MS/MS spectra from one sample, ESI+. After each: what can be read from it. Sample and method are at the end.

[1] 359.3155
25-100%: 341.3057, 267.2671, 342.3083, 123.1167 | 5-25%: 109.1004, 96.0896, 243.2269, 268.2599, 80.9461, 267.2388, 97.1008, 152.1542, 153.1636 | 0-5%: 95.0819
Likely the lipid MG 18:0 (C21H42O4, [M+H]+). RT 7.8 min.
Fragment ions: 97.1008 = C7H13+; 109.1004 = C8H13+; 123.1167 = C9H15+; 153.1636 = C11H21+; 267.2671 = C18H35O+ (loss of C3H8O3); 341.3057 = C21H41O3+ (loss of H2O)

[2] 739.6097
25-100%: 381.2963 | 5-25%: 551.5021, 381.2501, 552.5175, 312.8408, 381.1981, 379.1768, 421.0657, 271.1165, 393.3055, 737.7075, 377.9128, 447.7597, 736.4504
Ion formula probably C42H84NaO8+. This scan alone may not settle the call. RT 7.8 min.

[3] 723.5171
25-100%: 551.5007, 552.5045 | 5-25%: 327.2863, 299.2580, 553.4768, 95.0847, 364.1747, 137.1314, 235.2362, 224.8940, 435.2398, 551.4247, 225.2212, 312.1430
C38H76O10P+; most likely C38H75O10P as [M+H]+. No structure assigned. Likely class: Glycerophospholipids. RT 7.9 min.
Fragment ions: 95.0847 = C7H11+; 137.1314 = C10H17+; 225.2212 = C15H29O+; 299.2580 = C18H35O3+; 327.2863 = C20H39O3+; 551.5007 = C35H67O4+ (loss of C3H9O6P)

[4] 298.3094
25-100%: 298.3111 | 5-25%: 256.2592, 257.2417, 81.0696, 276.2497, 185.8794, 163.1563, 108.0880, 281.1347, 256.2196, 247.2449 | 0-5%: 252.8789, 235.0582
Composition C19H40NO+; not identified further. This scan alone may not settle the call. RT 8.0 min.

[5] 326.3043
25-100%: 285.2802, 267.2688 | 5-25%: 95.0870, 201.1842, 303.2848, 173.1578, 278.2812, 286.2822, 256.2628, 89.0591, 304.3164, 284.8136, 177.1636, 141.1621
Ion formula probably C20H40NO2+. RT 8.2 min.
Fragment ions: 95.0870 = C7H11+; 141.1621 = C10H21+ (loss of C10H19NO2); 177.1636 = C13H21+ (loss of C7H19NO2); 201.1842 = C12H25O2+ (loss of C8H15N); 256.2628 = C16H34NO+ (loss of C4H6O); 267.2688 = C18H35O+ (loss of C2H5NO); 278.2812 = C19H36N+ (loss of CH4O2); 285.2802 = C18H37O2+ (loss of C2H3N)

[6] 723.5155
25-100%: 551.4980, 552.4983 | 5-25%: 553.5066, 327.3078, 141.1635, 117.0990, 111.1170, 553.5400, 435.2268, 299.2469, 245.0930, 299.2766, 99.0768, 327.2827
C38H76O10P+; most likely C38H75O10P as [M+H]+. No structure assigned. RT 8.3 min.
Fragment ions: 111.1170 = C8H15+; 141.1635 = C10H21+

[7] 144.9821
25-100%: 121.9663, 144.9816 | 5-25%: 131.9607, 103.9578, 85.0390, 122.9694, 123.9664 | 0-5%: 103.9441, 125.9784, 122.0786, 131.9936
Ion formula probably C5H2N2NaS+. This scan alone may not settle the call. Some main peaks are unassigned, so the spectrum may be mixed. RT 8.4 min.

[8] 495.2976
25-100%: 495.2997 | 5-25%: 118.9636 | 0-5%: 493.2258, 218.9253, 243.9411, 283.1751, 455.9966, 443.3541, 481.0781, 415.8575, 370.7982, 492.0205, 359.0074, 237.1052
Composition C29H45NaO3P+; not identified further. Another ion of the same compound would help confirm this. RT 8.4 min.

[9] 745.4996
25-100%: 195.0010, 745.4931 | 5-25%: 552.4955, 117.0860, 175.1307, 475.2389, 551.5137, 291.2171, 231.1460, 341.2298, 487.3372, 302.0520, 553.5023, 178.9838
Ion formula probably C38H75NaO10P+. RT 8.5 min.
Fragment ions: 175.1307 = C9H19O3+; 195.0010 = C3H9NaO6P+; 475.2389 = C21H41NaO8P+; 487.3372 = C23H52O8P+; 745.4931 = C38H75NaO10P+ (precursor)

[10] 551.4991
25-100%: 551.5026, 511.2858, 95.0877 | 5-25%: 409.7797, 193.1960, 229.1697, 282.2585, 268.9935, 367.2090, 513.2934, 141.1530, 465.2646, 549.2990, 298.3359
Ion formula probably C35H67O4+. This scan alone may not settle the call. Some main peaks are unassigned, so the spectrum may be mixed. RT 8.5 min.

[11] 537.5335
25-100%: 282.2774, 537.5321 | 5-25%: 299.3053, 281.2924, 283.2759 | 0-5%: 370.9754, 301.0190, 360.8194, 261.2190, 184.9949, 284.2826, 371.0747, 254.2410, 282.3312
Tentatively N-[2-(hexadecanoylamino)ethyl]hexadecanamide, CCCCCCCCCCCCCCCC(=O)NCCNC(=O)CCCCCCCCCCCCCCC or a related isomer (C34H68N2O2, [M+H]+). RT 8.6 min.
Ranked candidates for C34H68N2O2 [M+H]+: N-[2-(hexadecanoylamino)ethyl]hexadecanamide, CCCCCCCCCCCCCCCC(=O)NCCNC(=O)CCCCCCCCCCCCCCC: 0.65; other: 0.35
Fragment ions: 281.2924 = C18H37N2+; 282.2774 = C18H36NO+; 283.2759 = C17H35N2O+; 299.3053 = C18H39N2O+; 537.5321 = C34H69N2O2+ (precursor)

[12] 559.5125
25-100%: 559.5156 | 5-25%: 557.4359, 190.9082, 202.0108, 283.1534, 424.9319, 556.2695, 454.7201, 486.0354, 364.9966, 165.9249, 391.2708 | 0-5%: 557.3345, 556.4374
Composition C34H68N2NaO2+; not identified further. Another ion of the same compound would help confirm this. RT 8.6 min.

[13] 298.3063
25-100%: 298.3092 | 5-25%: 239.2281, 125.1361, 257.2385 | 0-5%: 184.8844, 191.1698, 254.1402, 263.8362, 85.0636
Ion formula probably C19H40NO+. This scan alone may not settle the call. RT 8.6 min.

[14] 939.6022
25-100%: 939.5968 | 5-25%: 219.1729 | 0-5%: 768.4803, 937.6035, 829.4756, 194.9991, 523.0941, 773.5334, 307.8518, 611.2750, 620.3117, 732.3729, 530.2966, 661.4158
Ion formula probably C56H84NaO10+. Another ion of the same compound would help confirm this. RT 8.8 min.
Fragment ions: 611.2750 = C32H44NaO10+; 661.4158 = C43H58NaO4+; 829.4756 = C48H70NaO10+ (loss of C8H14); 939.5968 = C56H84NaO10+ (precursor)

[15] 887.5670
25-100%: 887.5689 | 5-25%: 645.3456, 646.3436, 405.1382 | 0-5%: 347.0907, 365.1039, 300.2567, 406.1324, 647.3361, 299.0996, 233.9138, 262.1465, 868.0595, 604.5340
Ion formula probably C45H84NaO15+. RT 8.8 min.
Ranked candidates for C45H84O15 [M+Na]+: Lutoside, CCCCCCCCCCCCCCC(=O)OCC(O)COC1OC(COC(=O)CCCCCCCCCCCC(C)C)C(O)C(OC2OC(CO)C(O)C(O)C2O)C1O: 0.07; CCCCCCCCCCCCCCC(=O)OCC(O)COC1OC(COC(=O)CCCCCCCCCCCCCC)C(O)C(OC2OC(CO)C(O)C(O)C2O)C1O: 0.03; other: 0.90
Fragment ions: 645.3456 = C30H54NaO13+; 887.5689 = C45H84NaO15+ (precursor)

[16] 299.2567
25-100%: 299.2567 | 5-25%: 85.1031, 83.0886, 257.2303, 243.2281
Ion formula probably C18H35O3+. RT 8.8 min.

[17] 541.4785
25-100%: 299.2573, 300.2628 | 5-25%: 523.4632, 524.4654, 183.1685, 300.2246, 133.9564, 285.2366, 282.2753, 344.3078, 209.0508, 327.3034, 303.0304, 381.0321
Ion formula probably C33H65O5+. RT 8.8 min.

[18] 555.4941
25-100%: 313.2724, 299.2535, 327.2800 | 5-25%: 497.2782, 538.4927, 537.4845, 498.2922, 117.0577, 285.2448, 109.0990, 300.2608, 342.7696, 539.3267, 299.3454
Ion formula probably C34H67O5+. RT 9.1 min.

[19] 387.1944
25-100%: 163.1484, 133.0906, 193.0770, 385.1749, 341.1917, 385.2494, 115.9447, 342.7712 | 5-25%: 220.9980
Precursor loses CH2O2 to 341.1917. By mass alone: 163.1484 C12H19+. Tentative formulas, best first: C18H31N2O5S+ (score 0.19, explains 65%). RT 9.1 min.

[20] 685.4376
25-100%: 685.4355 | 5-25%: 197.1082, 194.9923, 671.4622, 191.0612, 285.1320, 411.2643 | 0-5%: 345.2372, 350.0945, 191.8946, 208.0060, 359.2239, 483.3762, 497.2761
Ion formula probably C42H63NaO4P+. Another ion of the same compound would help confirm this. RT 9.2 min.

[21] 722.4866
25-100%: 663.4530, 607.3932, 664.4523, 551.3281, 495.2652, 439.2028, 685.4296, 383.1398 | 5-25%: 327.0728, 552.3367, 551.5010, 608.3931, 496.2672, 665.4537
Ion formula probably C44H69NO5P+. RT 9.3 min.
Fragment ions: 439.2028 = C26H32O4P+; 495.2652 = C30H40O4P+; 551.3281 = C34H48O4P+ (loss of C10H21NO); 607.3932 = C38H56O4P+ (loss of C6H13NO); 663.4530 = C42H64O4P+ (loss of C2H5NO); 664.4523 = C41H63NO4P+ (loss of C3H6O)

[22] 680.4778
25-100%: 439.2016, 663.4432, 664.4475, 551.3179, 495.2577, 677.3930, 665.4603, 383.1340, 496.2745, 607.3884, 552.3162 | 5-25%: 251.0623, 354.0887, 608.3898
Ion formula probably C42H67NO4P+. RT 9.3 min.

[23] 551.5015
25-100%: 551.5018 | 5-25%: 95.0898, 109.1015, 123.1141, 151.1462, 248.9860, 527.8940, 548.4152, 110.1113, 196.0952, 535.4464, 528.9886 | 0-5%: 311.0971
Ion formula probably C35H67O4+. RT 9.3 min.

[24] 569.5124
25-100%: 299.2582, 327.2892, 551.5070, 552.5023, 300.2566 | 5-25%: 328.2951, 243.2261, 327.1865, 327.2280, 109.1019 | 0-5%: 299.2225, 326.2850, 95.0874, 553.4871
Ion formula probably C35H69O5+. RT 9.3 min.
Fragment ions: 109.1019 = C8H13+; 299.2225 = C17H31O4+; 299.2582 = C18H35O3+; 327.2892 = C20H39O3+; 551.5070 = C35H67O4+ (loss of H2O)

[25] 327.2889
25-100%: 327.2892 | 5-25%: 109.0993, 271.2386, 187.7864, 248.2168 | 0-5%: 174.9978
Ion formula probably C20H39O3+. Possibly formed in the source. RT 9.3 min.

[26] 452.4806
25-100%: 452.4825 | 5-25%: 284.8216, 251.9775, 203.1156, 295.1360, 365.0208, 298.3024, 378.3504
Ion formula probably C30H62NO+. This scan alone may not settle the call. RT 9.3 min.

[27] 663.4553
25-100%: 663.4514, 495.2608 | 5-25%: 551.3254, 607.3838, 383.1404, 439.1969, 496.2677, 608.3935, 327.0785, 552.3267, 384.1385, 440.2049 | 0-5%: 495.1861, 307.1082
Tentatively Tris(2,4-di-tert-butylphenyl)phosphate, CC(C)(C)c1ccc(OP(=O)(Oc2ccc(C(C)(C)C)cc2C(C)(C)C)Oc2ccc(C(C)(C)C)cc2C(C)(C)C)c(C(C)(C)C)c1 or a related isomer (C42H63O4P, [M+H]+). RT 9.4 min.
Ranked candidates for C42H63O4P [M+H]+: Tris(2,4-di-tert-butylphenyl)phosphate, CC(C)(C)c1ccc(OP(=O)(Oc2ccc(C(C)(C)C)cc2C(C)(C)C)Oc2ccc(C(C)(C)C)cc2C(C)(C)C)c(C(C)(C)C)c1: 0.32; other: 0.68
Fragment ions: 383.1404 = C22H24O4P+; 439.1969 = C26H32O4P+; 495.2608 = C30H40O4P+ (loss of C12H24); 551.3254 = C34H48O4P+ (loss of C8H16); 607.3838 = C38H56O4P+ (loss of C4H8); 663.4514 = C42H64O4P+ (precursor)

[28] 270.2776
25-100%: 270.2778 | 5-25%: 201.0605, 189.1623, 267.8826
Ion formula probably C17H36NO+. This scan alone may not settle the call. RT 9.4 min.

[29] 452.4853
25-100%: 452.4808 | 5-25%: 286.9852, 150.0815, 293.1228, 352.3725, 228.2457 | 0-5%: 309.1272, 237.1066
Ion formula probably C30H62NO+. This scan alone may not settle the call. RT 9.4 min.

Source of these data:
Organism or sample type: Staphylococcus aureus
Mass spectrometer: maXis
Material: bacterial isolate extract
Extract: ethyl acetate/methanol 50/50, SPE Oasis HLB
Clinical group: atopic dermatitis
Project: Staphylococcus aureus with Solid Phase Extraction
